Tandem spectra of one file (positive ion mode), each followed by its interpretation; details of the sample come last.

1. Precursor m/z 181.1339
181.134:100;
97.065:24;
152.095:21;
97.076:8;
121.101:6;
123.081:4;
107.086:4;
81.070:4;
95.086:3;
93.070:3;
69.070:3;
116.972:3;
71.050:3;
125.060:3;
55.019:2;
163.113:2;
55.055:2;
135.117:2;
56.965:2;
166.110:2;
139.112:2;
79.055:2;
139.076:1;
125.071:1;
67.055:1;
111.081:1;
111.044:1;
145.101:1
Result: Likely formula C10H16N2O ([M+H]+, ion C10H17N2O+). Estimated probability 0.82. tR 212 s.
Peak formulas, by exact mass: 55.019: C3H3O+ loss of C7H14N2 | 55.055: C4H7+ loss of C6H10N2O | 67.055: C5H7+ loss of C5H10N2O | 69.070: C5H9+ loss of C5H8N2O | 71.050: C4H7O+ loss of C6H10N2 | 79.055: C6H7+ loss of C4H10N2O | 81.070: C6H9+ loss of C4H8N2O | 93.070: C7H9+ loss of C3H8N2O | 95.086: C7H11+ loss of C3H6N2O | 97.065: C6H9O+ loss of C4H8N2 | 97.076: C5H9N2+ loss of C5H8O | 107.086: C8H11+ loss of C2H6N2O | 111.081: C7H11O+ loss of C3H6N2 | 121.101: C9H13+ loss of CH4N2O | 123.081: C8H11O+ loss of C2H6N2 | 125.071: C6H9N2O+ loss of C4H8 | 139.112: C9H15O+ loss of CH2N2 | 152.095: C8H12N2O+• | 181.134: C10H17N2O+ precursor

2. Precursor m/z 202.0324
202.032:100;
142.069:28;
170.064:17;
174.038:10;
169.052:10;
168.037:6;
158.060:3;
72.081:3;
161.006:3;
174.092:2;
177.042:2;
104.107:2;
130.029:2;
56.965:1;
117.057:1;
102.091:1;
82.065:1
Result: Neutral losses: CO to 174.038. tR 200 s.

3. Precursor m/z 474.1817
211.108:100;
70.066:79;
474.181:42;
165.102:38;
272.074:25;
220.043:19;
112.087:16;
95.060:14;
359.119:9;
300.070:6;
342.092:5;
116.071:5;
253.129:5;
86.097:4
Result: By mass alone: 165.102 C9H13N2O+, 112.087 C5H10N3+, 95.060 C5H7N2+, 70.066 C4H8N+. Often a marker: 70.066 (proline immonium); isomers are possible. tR 212 s.

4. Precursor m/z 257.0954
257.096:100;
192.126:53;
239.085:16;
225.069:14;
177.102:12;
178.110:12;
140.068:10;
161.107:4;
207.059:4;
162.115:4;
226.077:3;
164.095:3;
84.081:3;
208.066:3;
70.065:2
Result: Ranked ion formulas (unconfirmed): C11H17N2O3S+ (score 0.78, explains 86%). Top candidate: [M+H]+ of C11H16N2O3S. Under C11H17N2O3S+: fragment formulas: 239.085 C11H15N2O2S+, 225.069 C10H13N2O2S+, 207.059 C10H11N2OS+, 177.102 C10H13N2O+, 161.107 C10H13N2+, 84.081 C5H10N+, 70.065 C4H8N+. Neutral losses: H2O to 239.085, CH4O to 225.069. tR 26 s.

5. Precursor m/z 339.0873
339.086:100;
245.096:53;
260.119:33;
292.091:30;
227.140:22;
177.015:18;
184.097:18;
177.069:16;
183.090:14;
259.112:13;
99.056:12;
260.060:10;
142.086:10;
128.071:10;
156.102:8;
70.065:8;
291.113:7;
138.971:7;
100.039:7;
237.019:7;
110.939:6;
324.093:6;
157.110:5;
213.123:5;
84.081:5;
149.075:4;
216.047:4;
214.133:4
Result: By mass alone: 156.102 C8H14NO2+, 128.071 C6H10NO2+, 100.039 C4H6NO2+, 99.056 C4H7N2O+, 84.081 C5H10N+, 70.065 C4H8N+. tR 213 s.

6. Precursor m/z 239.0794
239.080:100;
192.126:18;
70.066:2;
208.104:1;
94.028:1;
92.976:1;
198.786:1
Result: The ion is C12H12N2NaO2+. Another ion of the same compound would help confirm this. tR 173 s.

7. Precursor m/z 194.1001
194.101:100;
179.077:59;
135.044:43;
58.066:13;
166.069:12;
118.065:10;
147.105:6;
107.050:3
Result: Likely formula C11H15NS ([M+H]+, ion C11H16NS+). Estimated probability 0.82. tR 192 s.
Peak formulas, by exact mass: 58.066: C3H8N+ loss of C8H8S | 118.065: C8H8N+ loss of C3H8S | 147.105: C10H13N+• | 166.069: C9H12NS+ loss of C2H4 | 179.077: C10H13NS+• | 194.101: C11H16NS+ precursor

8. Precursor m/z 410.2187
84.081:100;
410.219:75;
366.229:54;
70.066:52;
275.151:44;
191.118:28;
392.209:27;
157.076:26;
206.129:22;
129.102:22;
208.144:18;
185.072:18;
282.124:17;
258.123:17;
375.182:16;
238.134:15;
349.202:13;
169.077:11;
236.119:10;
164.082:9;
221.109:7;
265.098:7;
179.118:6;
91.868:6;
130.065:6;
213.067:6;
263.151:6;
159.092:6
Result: Tentative composition C22H28N5O3+. Estimated probability 0.52. tR 184 s.
Peak formulas, by exact mass: 70.066: C4H8N+ | 84.081: C5H10N+ | 129.102: C6H13N2O+ | 130.065: C9H8N+ | 157.076: C10H9N2+ | 159.092: C10H11N2+ | 164.082: C8H10N3O+ | 169.077: C11H9N2+ | 179.118: C10H15N2O+ | 185.072: C11H9N2O+ | 191.118: C11H15N2O+ | 206.129: C11H16N3O+ | 208.144: C11H18N3O+ | 213.067: C12H9N2O2+ loss of C10H19N3O | 221.109: C15H13N2+ loss of C7H15N3O3 | 236.119: C15H14N3+ loss of C7H14N2O3 | 238.134: C15H16N3+ loss of C7H12N2O3 | 258.123: C14H16N3O2+ loss of C8H12N2O | 263.151: C13H19N4O2+ loss of C9H9NO | 265.098: C16H13N2O2+ loss of C6H15N3O | 275.151: C14H19N4O2+ loss of C8H9NO | 282.124: C16H16N3O2+ loss of C6H12N2O | 349.202: C21H25N4O+ loss of CH3NO2 | 366.229: C21H28N5O+ loss of CO2 | 375.182: C22H23N4O2+ loss of H2O + NH3 | 392.209: C22H26N5O2+ loss of H2O | 410.219: C22H28N5O3+ precursor

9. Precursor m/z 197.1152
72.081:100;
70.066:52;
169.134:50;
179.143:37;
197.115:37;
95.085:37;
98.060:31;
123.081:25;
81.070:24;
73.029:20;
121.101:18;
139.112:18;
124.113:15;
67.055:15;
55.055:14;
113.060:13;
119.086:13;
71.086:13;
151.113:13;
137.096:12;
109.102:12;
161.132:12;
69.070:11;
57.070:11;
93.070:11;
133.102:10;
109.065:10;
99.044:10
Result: By mass alone: 124.113 C8H14N+, 123.081 C8H11O+, 95.085 C7H11+, 73.029 C3H5O2+, 72.081 C4H10N+, 71.086 C5H11+, 69.070 C5H9+, 57.070 C4H9+, 55.055 C4H7+. tR 222 s.

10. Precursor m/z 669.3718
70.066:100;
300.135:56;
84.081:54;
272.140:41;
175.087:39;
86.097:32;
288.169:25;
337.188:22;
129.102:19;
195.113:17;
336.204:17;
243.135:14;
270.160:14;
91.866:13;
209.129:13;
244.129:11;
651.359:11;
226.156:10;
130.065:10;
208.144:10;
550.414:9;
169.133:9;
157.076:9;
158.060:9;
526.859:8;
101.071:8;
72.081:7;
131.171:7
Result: Ranked ion formulas (unconfirmed): C32H53N4O11+ (score 0.35, explains 93%). By mass alone: 157.076 C10H9N2+, 130.065 C9H8N+, 129.102 C6H13N2O+, 101.071 C4H9N2O+, 86.097 C5H12N+, 84.081 C5H10N+, 72.081 C4H10N+, 70.066 C4H8N+. Often a marker: 86.097 (leucine or isoleucine immonium), 84.081 (lysine or pipecolate immonium), 70.066 (proline immonium); isomers are possible. tR 176 s.

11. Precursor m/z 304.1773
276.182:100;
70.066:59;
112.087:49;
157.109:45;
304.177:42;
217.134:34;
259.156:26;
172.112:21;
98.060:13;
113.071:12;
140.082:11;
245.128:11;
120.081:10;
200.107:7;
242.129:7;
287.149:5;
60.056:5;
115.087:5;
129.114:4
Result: Tentatively N=C(N)NCCCC1NC(=O)C(Cc2ccccc2)NC1=O or a related isomer (C15H21N5O2, [M+H]+). Estimated probability 0.63. tR 187 s.
Peak formulas, by exact mass: 70.066: C4H8N+ | 98.060: C5H8NO+ | 112.087: C5H10N3+ loss of C10H12N2O2 | 113.071: C5H9N2O+ loss of C10H13N3O | 115.087: C5H11N2O+ loss of C10H11N3O | 120.081: C8H10N+ loss of C7H12N4O2 | 129.114: C5H13N4+ loss of C10H9NO2 | 140.082: C6H10N3O+ loss of C9H12N2O | 157.109: C6H13N4O+ loss of C9H9NO | 172.112: C12H14N+ loss of C3H8N4O2 | 200.107: C13H14NO+ loss of C2H8N4O | 217.134: C13H17N2O+ loss of C2H5N3O | 242.129: C14H16N3O+ loss of CH6N2O | 245.128: C12H15N5O+• | 259.156: C14H19N4O+ loss of CH3NO | 276.182: C14H22N5O+ loss of CO | 304.177: C15H22N5O2+ precursor
Chance of each structure for C15H21N5O2 [M+H]+: N=C(N)NCCCC1NC(=O)C(Cc2ccccc2)NC1=O: 63% | other: 37%

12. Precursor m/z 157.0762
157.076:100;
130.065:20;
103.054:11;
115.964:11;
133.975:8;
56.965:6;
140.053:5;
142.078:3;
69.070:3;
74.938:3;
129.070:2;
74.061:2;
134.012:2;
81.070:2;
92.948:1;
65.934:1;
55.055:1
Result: The ion is C10H9N2+. tR 191 s.

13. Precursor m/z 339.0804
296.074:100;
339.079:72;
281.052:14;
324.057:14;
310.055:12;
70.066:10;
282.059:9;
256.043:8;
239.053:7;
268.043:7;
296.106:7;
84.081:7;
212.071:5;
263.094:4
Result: Ranked ion formulas (unconfirmed): C18H15N2O3S+ (score 0.77, explains 76%); C12H16N2NaO8+ (score 0.23, explains 68%). Top candidate: [M+H]+ of C18H14N2O3S. Under C18H15N2O3S+: fragments: 310.055 C17H12NO3S+, 296.074 C17H14NO2S+, 282.059 C16H12NO2S+, 268.043 C15H10NO2S+, 256.043 C14H10NO2S+, 239.053 C15H11OS+, 212.071 C13H10NO2+, 70.066 C4H8N+. Neutral losses: HNCO to 296.074. tR 221 s.

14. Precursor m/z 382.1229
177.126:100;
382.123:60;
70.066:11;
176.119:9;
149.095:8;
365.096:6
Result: Ranked ion formulas (unconfirmed): C20H20N3O3S+ (score 0.90, explains 94%). Top candidate: [M+H]+ of C20H19N3O3S. Under C20H20N3O3S+: fragments: 365.096 C20H17N2O3S+, 176.119 C10H14N3+, 70.066 C4H8N+. tR 156 s.

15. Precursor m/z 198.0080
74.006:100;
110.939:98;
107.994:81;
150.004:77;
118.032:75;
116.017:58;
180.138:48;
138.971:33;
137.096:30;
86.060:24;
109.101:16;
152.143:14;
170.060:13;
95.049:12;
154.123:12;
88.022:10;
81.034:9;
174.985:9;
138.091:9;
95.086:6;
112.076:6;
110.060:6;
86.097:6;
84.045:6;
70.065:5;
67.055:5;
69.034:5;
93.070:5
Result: Tentative composition C5H12NOS3+. Estimated probability 0.56. tR 200 s.
Peak formulas, by exact mass: 67.055: C5H7+ loss of H5NOS3 | 69.034: C4H5O+ loss of CH7NS3 | 70.065: C4H8N+ loss of CH4OS3 | 74.006: C2H4NS+ loss of C3H8OS2 | 81.034: C5H5O+ loss of H7NS3 | 84.045: C4H6NO+ loss of CH6S3 | 86.060: C4H8NO+ loss of CH4S3 | 86.097: C5H12N+ loss of OS3 | 88.022: C3H6NS+ loss of C2H6OS2 | 107.994: C2H6NS2+ loss of C3H6OS | 110.939: CH3S3+ loss of C4H9NO | 116.017: C4H6NOS+ loss of CH6S2 | 118.032: C4H8NOS+ loss of CH4S2 | 138.971: C3H7S3+ loss of C2H5NO | 150.004: C4H8NOS2+ loss of CH4S

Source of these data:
Study organism: Bacteria
MS platform: Q Exactive
Strain: JB182
Treatment: iron added
Project: Cheese culture extracts 20190516
Accession: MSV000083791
